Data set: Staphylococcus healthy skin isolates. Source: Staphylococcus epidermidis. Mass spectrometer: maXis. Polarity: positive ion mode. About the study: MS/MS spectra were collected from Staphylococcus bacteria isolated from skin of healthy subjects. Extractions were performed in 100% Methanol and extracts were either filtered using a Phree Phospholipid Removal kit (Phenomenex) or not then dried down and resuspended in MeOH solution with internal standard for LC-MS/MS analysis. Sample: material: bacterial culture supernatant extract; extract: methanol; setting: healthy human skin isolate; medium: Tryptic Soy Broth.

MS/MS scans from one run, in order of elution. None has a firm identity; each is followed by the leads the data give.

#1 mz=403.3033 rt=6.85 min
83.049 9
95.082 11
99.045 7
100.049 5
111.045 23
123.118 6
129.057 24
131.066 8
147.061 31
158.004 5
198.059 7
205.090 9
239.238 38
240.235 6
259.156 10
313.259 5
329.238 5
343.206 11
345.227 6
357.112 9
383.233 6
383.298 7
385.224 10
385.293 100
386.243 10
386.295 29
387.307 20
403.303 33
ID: Mass differences fit H2O to 385.293. Composition C22H43O6+; not identified further. Likely class: Fatty Acyls. This scan alone may not settle the call. Confidence 0.92.
Ranked candidates: Span 40, CCCCCCCCCCCCCCCC(=O)OCC(O)C1OCC(O)C1O as [M+H]+ 0.13; 2,3,4,5,6-pentahydroxyhexyl hexadecanoate, CCCCCCCCCCCCCCCC(=O)OCC(O)C(O)C(O)C(O)CO as [M+H-H2O]+ 0.03; other 0.84

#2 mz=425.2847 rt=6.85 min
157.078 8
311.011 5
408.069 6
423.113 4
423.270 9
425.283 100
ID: Tentative composition C22H42NaO6+. This ion alone may not settle the call.

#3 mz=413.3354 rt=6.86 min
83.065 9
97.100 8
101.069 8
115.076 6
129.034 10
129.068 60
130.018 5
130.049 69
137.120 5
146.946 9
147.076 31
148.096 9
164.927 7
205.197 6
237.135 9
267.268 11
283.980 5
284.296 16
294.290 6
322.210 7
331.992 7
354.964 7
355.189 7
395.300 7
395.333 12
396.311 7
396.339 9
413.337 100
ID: Mass differences fit NH3 to 396.311, C5H7NO3 to 284.296. Likely N-Stearoyl glutamine, CCCCCCCCCCCCCCCCCC(=O)NC(CCC(N)=O)C(=O)O or a close isomer (C23H44N2O4, [M+H]+). Confidence 0.75.
Ranked candidates for C23H44N2O4 [M+H]+: N-Stearoyl glutamine, CCCCCCCCCCCCCCCCCC(=O)NC(CCC(N)=O)C(=O)O 0.43; 2-amino-5-(octadecanoylamino)-5-oxopentanoic acid, CCCCCCCCCCCCCCCCCC(=O)NC(=O)CCC(N)C(=O)O 0.04; other 0.53

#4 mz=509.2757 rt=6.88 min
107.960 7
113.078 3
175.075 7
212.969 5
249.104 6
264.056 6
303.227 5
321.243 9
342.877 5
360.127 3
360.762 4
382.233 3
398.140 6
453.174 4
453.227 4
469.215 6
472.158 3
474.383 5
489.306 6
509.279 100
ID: Tentative composition C29H43NaO4P+. This ion alone may not settle the call.

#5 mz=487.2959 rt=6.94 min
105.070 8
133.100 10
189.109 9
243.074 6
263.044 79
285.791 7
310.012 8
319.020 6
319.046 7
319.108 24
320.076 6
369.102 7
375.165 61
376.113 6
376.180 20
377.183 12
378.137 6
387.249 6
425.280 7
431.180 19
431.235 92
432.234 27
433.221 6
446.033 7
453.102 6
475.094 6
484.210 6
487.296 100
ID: Mass differences fit C4H8 to 431.235. Tentative composition C29H44O4P+. This scan alone may not settle the call. Confidence 0.69.
Ranked candidates for C29H43O4P [M+H]+: CC(C)(C)c1cc2c(c(C(C)(C)C)c1)OP(=O)(O)Oc1c(cc(C(C)(C)C)cc1C(C)(C)C)C2 0.24; other 0.76

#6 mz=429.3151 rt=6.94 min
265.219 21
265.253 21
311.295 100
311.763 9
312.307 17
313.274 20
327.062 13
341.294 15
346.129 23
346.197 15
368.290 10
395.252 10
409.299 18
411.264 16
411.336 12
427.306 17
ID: Tentative composition C24H45O6+. This scan alone may not settle the call.

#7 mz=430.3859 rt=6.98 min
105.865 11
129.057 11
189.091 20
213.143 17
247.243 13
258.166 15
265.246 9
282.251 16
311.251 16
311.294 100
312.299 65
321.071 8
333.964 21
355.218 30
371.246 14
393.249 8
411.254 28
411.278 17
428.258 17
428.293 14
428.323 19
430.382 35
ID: Tentative composition C25H52NO4+. This scan alone may not settle the call.

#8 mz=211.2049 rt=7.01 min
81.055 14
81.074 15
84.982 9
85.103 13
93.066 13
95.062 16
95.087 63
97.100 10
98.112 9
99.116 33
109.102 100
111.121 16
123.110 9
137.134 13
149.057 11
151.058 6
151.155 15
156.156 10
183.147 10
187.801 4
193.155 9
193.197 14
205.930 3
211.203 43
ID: Tentative composition C14H27O+. Confidence 0.83.
Ranked candidates for C14H26O [M+H]+: Sandalore, CC1=CCC(CCC(C)C(C)O)C1(C)C 0.07; 6-(2,2,3-trimethylcyclopent-3-en-1-yl)hexan-3-ol, CCC(O)CCCC1CC=C(C)C1(C)C 0.03; other 0.90

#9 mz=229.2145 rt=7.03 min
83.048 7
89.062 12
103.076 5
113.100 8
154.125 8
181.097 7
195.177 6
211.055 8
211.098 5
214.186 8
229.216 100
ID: Composition C14H29O2+; not identified further. This scan alone may not settle the call.

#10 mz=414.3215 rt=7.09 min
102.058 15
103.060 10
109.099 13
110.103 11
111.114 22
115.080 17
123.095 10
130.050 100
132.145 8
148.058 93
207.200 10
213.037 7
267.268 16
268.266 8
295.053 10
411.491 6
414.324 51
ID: Tentatively Glu-C18:0, CCCCCCCCCCCCCCCCCC(=O)NC(CCC(=O)O)C(=O)O or a related isomer (C23H43NO5, [M+H]+).

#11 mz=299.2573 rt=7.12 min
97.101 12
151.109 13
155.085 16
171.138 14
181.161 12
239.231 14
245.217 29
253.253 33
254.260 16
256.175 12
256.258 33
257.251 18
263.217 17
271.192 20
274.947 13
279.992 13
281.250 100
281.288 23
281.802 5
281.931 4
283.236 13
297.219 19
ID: Mass differences fit CH2O2 to 253.253. Ion C18H35O3+, likely [M+H]+ of C18H34O3; structure open. Much of the strong signal is not assigned to this ion.

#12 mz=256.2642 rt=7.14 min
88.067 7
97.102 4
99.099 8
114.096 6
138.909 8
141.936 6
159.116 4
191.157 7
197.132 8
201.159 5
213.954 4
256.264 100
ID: Tentative composition C16H34NO+. This scan alone may not settle the call.

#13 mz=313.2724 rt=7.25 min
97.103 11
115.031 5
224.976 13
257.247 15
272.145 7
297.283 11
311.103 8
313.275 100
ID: Tentative composition C19H37O3+.

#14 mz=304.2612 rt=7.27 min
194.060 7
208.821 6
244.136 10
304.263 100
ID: Tentative composition C18H35NNaO+. This ion alone may not settle the call.

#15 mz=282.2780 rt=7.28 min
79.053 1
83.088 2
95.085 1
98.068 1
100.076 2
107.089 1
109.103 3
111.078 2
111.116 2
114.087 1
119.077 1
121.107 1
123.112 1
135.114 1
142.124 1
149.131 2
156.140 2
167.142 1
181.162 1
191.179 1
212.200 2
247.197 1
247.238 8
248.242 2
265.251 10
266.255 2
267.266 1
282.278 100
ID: Mass differences fit NH3 to 265.251. Ion C18H36NO+, likely [M+H]+ of C18H35NO; structure open.

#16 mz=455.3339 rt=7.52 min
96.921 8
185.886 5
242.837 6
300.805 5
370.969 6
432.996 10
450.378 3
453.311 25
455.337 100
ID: Tentative composition C24H48NaO6+. This ion alone may not settle the call.

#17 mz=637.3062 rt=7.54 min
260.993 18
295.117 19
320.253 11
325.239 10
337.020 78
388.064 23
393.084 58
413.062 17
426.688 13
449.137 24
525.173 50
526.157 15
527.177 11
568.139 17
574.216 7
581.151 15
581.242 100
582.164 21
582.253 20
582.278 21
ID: Mass differences fit C4H8 to 581.242. Formula: undetermined. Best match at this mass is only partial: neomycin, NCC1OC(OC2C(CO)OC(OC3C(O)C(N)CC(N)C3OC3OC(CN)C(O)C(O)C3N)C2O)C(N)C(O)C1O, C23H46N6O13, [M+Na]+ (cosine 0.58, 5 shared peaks).

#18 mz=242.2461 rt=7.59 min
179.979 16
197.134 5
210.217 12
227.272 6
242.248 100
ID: Composition C15H32NO+; not identified further. This scan alone may not settle the call.

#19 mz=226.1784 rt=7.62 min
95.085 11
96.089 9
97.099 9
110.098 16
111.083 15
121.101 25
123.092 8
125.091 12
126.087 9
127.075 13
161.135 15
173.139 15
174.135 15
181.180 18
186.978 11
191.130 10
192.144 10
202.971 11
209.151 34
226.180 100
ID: Mass differences fit NH3 to 209.151. Composition C13H24NO2+; not identified further. This scan alone may not settle the call. Confidence 0.95.
